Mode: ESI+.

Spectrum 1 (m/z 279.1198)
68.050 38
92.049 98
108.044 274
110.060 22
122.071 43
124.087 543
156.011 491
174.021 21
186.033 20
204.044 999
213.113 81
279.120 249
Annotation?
Ion formula probably C13H20NaO5+. This ion alone may not settle the call. Some main peaks are unassigned, so the spectrum may be mixed. Observed at 2.4 min.

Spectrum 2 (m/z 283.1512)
89.059 13 = C4H9O2+
99.044 8 = C5H7O2+
265.141 149 = C13H22NaO4+
283.151 999 = precursor
What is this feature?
Ion formula probably C13H24NaO5+. This scan alone may not settle the call. Observed at 2.4 min.

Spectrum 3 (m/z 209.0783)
69.034 55 = C4H5O+
93.070 43 = C7H9+
97.065 34 = C6H9O+
107.085 59 = C8H11+
109.065 38 = C7H9O+
121.065 42 = C8H9O+
121.101 65
123.080 42 = C8H11O+
125.060 91 = C7H9O2+
131.085 35
145.101 36
149.060 65 = C9H9O2+
149.096 161
151.112 64
163.112 72
181.049 48
191.106 44
209.078 999 = precursor
What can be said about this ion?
Ion C9H14NaO4+, likely [M+Na]+ of C9H14O4; structure open. This ion alone may not settle the call. Observed at 2.4 min.

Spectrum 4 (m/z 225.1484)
71.050 93 = C4H7O+
95.049 999 = C6H7O+
95.085 100 = C7H11+
99.044 305 = C5H7O2+
105.070 101 = C8H9+
109.065 250 = C7H9O+
119.085 157 = C9H11+
121.101 148
123.080 398 = C8H11O+
137.096 86 = C9H13O+
139.075 283 = C8H11O2+
140.107 91
149.096 262 = C10H13O+
153.091 129 = C9H13O2+
161.096 90 = C11H13O+
165.127 101 = C11H17O+
199.064 145
207.152 413
What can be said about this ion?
Ion C13H21O3+, likely [M+H]+ of C13H20O3; structure open. Observed at 2.5 min.

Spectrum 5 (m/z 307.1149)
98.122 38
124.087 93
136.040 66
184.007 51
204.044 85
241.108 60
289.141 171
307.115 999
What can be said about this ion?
Ion formula probably C14H20NaO6+. This scan alone may not settle the call. Observed at 2.5 min.

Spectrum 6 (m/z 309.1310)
70.065 29
89.060 56 = C4H9O2+
118.060 20
137.046 45
146.891 23
247.130 320 = C13H20NaO3+
291.122 48
307.156 24
309.131 999 = precursor
Which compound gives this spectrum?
Ion formula probably C14H22NaO6+. This scan alone may not settle the call. Observed at 2.5 min.

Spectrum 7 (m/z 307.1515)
99.044 29 = C5H7O2+
123.081 22 = C8H11O+
137.096 21 = C9H13O+
172.960 25
179.067 31 = C8H12NaO3+
289.111 24
289.141 126 = C15H22NaO4+
307.151 999 = precursor
Which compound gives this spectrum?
Ion formula probably C15H24NaO5+. Observed at 2.5 min.

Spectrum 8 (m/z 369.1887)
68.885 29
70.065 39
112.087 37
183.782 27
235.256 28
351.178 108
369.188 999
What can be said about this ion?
Mass differences fit H2O to 351.178. Low-mass fragments fit 112.087 C5H10N3+, 70.065 C4H8N+. Often a marker: 70.065 (proline immonium); isomers are possible. Ranked ion formulas (unconfirmed): C15H25N6O5+ 0.33. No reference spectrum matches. Observed at 2.5 min.

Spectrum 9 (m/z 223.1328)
93.070 121 = C7H9+
97.065 197 = C6H9O+
98.060 268
99.044 220 = C5H7O2+
107.086 139 = C8H11+
109.065 125 = C7H9O+
111.080 279 = C7H11O+
121.065 137 = C8H9O+
135.080 164 = C9H11O+
138.091 999
139.075 210 = C8H11O2+
145.101 177 = C11H13+
159.117 177 = C12H15+
163.112 367 = C11H15O+
177.127 199 = C12H17O+
205.122 246 = C13H17O2+
205.142 253
223.133 701 = precursor
Best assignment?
The ion is C13H19O3+. Observed at 2.5 min.
Structure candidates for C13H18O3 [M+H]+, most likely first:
- CC(=O)C=CC12OC1(C)C(=O)CCC2(C)C, p=14%
- other, p=86%

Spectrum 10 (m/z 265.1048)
95.049 255 = C6H7O+
105.070 338 = C8H9+
111.044 780 = C6H7O2+
119.085 303 = C9H11+
131.085 213 = C10H11+
133.065 248 = C9H9O+
145.101 295 = C11H13+
147.080 511 = C10H11O+
159.080 397 = C11H11O+
159.117 361
161.096 147 = C11H13O+
175.075 705 = C11H11O2+
187.112 330
189.091 243 = C12H13O2+
193.086 999 = C11H13O3+
229.122 161
247.133 227
265.105 218 = precursor
Annotation?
Ion formula probably C12H18NaO5+. Observed at 2.6 min.

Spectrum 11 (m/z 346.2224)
70.065 81 = C4H8N+
85.029 139 = C4H5O2+
85.065 89 = C5H9O+
99.044 190 = C5H7O2+
107.049 999 = C7H7O+
127.039 119 = C6H7O3+
137.060 113 = C8H9O2+
149.096 331 = C10H13O+
167.070 112 = C9H11O3+
175.076 114 = C11H11O2+
176.106 96 = C11H14NO+
181.086 102 = C10H13O3+
183.100 98
187.144 193
247.133 88 = C15H19O3+
265.143 615 = C15H21O4+
283.154 439 = C15H23O5+
346.221 88 = precursor
Which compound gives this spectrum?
Ion formula probably C17H32NO6+. Likely class: Fatty Acyls. This scan alone may not settle the call. Observed at 2.6 min.

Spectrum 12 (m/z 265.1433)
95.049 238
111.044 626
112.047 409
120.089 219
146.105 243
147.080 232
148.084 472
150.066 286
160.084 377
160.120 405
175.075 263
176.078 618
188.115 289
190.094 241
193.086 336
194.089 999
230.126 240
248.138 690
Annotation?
Ion C15H21O4+, likely [M+H]+ of C15H20O4; structure open. Some main peaks are unassigned, so the spectrum may be mixed. Observed at 2.6 min.

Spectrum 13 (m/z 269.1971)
70.065 999 = C4H8N+
95.049 32
95.085 29
99.044 39
109.065 89 = C7H9O+
112.051 40 = C4H6N3O+
112.087 637 = C5H10N3+
123.080 51 = C8H11O+
141.091 66 = C8H13O2+
149.059 27
149.097 31
169.086 73
173.096 31
175.076 26
187.096 48
191.106 64
233.117 47
269.197 188 = precursor
Best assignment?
Ion formula probably C13H25N4O2+. Observed at 2.6 min.

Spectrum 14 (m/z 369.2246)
112.087 6
351.177 20
351.215 103 = C18H32NaO5+
369.225 999 = precursor
Best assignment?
Ion formula probably C18H34NaO6+. Observed at 2.6 min.

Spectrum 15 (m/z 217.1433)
55.018 66 = C3H3O+
55.055 627 = C4H7+
57.034 329 = C3H5O+
67.054 161 = C5H7+
69.034 65 = C4H5O+
69.070 151 = C5H9+
79.054 393 = C6H7+
81.070 215 = C6H9+
83.049 69 = C5H7O+
83.086 419 = C6H11+
97.101 999 = C7H13+
107.086 431 = C8H11+
125.096 631 = C8H13O+
143.106 73 = C8H15O2+
157.065 208
157.101 55
199.111 51
217.143 888 = precursor
Which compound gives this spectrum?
A weak lead: MG 8:0;O, C11H22O5, [M+H-H2O]+. Observed at 2.6 min.

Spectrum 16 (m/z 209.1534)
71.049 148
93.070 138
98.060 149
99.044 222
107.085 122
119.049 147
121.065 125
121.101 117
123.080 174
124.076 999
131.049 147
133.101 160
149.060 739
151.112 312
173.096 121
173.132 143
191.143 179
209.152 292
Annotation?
Ion C13H21O2+, likely [M+H]+ of C13H20O2; structure open. Observed at 2.6 min.

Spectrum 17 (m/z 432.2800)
87.044 45 = C4H7O2+
89.060 999 = C4H9O2+ from *CCOCCO
131.070 26
133.086 576 = C6H13O3+ from *CCOCCOCCO
177.112 147 = C8H17O4+ from *CCOCCOCCOCCO
415.253 95 = C18H39O10+
What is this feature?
[M+NH4]+ of C18H38O10, probably Nonaethylene glycol, OCCOCCOCCOCCOCCOCCOCCOCCOCCO. Likely class: Organooxygen compounds. Observed at 2.7 min.
Structure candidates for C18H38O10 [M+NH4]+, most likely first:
- Nonaethylene glycol, OCCOCCOCCOCCOCCOCCOCCOCCOCCO, p=88%
- other, p=12%

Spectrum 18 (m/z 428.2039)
60.081 34
86.096 146 = C5H12N+
104.107 808 = C5H14NO+
125.000 57 = C2H6O4P+
125.096 25
184.073 999 = C5H15NO4P+
245.138 31
410.191 55
428.203 149 = precursor
Annotation?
Probably LPC 9:1;O2, C17H34NO9P, as [M+H]+. Observed at 2.7 min.

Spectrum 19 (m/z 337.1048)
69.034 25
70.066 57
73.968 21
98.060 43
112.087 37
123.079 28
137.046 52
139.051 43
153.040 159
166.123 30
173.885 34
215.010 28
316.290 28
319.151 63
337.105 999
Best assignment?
Low-mass fragments fit 166.123 C10H16NO+, 139.051 C6H7N2O2+, 137.046 C5H5N4O+, 112.087 C5H10N3+, 98.060 C5H8NO+, 70.066 C4H8N+, 69.034 C4H5O+. Often a marker: 70.066 (proline immonium); isomers are possible. No formula scored well. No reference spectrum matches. Observed at 2.8 min.

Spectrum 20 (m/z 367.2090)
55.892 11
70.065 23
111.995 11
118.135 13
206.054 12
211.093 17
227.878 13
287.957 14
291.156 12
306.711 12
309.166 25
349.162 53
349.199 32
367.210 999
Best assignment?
Mass differences fit H2O to 349.199. Low-mass fragments fit 70.065 C4H8N+. Often a marker: 70.065 (proline immonium); isomers are possible. No formula scored well. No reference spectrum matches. Observed at 2.8 min.

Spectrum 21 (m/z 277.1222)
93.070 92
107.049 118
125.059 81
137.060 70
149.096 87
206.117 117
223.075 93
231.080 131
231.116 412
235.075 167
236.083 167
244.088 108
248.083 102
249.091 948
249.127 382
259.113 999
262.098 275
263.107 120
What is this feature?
Mass differences fit H2O to 259.113, CO to 249.127, C2H4 to 249.091, CH2O2 to 231.116. Ranked ion formulas (unconfirmed): C19H17O2+ 0.97. If right, neutral C19H16O2, [M+H]+. If C19H17O2+: fragments: 263.107 C18H15O2+, 259.113 C19H15O+, 249.127 C18H17O+, 249.091 C17H13O2+, 235.075 C16H11O2+, 231.116 C18H15+, 231.080 C17H11O+, 223.075 C15H11O2+, 137.060 C8H9O2+, 125.059 C7H9O2+, 107.049 C7H7O+, 93.070 C7H9+. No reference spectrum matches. Observed at 2.8 min.

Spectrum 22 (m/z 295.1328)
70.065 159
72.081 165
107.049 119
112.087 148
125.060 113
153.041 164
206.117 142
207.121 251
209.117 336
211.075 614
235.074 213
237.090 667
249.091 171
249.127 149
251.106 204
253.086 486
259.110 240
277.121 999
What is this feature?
Mass differences fit H2O to 277.121, C3H6 to 253.086, CH2O2 to 249.127, C2H6O to 249.091. Low-mass fragments fit 125.060 C7H9O2+, 112.087 C5H10N3+, 107.049 C7H7O+, 72.081 C4H10N+, 70.065 C4H8N+. Often a marker: 70.065 (proline immonium); isomers are possible. No formula scored well. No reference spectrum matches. Observed at 2.8 min.

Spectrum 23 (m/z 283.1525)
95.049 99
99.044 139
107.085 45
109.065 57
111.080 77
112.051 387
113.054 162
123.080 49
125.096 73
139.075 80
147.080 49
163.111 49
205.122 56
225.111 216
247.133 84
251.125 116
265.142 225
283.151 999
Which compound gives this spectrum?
Mass differences fit H2O to 265.142. Low-mass fragments fit 125.096 C8H13O+, 123.080 C8H11O+, 112.051 C4H6N3O+, 111.080 C7H11O+, 109.065 C7H9O+, 107.085 C8H11+, 99.044 C5H7O2+, 95.049 C6H7O+. No formula scored well. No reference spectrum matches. Observed at 2.8 min.

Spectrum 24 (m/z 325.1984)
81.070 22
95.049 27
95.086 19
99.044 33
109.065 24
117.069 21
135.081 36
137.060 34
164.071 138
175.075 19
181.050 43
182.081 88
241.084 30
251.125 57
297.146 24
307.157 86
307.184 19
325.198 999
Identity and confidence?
Low-mass fragments fit 109.065 C7H9O+, 99.044 C5H7O2+, 95.086 C7H11+, 95.049 C6H7O+, 81.070 C6H9+. No formula scored well. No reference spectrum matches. Observed at 2.8 min.

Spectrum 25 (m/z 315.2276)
70.065 147 = C4H8N+
81.034 313 = C5H5O+
84.081 341 = C5H10N+
98.096 977 = C6H12N+
109.028 195 = C6H5O2+
123.044 120 = C7H7O2+
125.096 185 = C8H13O+
127.039 136 = C6H7O3+
142.086 104 = C7H12NO2+
153.018 415 = C7H5O4+
157.133 213 = C8H17N2O+
189.112 136 = C9H17O4+
201.123 999 = C9H17N2O3+
211.075 556
225.090 206
237.091 279
279.138 741
315.230 269 = precursor
What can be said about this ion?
Ion formula probably C16H31N2O4+. This scan alone may not settle the call. Observed at 2.9 min.

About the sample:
Source given for the study: environmental samples
MS platform: Q Exactive
Run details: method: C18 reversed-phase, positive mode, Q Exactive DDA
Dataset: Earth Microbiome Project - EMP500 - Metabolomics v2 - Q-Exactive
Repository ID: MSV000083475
